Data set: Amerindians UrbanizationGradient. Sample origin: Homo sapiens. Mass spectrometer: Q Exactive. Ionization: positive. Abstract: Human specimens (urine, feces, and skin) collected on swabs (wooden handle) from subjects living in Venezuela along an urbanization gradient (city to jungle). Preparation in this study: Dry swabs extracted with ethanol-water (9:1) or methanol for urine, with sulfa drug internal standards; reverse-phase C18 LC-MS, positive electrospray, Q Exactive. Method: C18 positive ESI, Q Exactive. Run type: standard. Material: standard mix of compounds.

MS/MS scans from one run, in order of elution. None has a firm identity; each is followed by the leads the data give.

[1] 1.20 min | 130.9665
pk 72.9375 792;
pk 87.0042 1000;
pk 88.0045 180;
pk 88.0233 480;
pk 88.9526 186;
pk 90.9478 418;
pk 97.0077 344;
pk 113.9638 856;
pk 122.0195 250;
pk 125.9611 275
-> Reads as iron adduct ion (FeC2H5NO2+).

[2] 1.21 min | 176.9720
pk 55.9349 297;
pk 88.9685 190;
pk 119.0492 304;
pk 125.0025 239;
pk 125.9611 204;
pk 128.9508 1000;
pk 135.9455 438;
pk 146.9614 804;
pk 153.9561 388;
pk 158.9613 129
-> Reads as inorganic or metal-containing ion.

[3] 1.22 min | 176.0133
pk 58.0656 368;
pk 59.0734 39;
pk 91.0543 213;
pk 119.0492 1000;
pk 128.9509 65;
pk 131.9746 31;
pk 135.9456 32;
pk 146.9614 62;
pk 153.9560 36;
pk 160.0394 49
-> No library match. No confident formula.
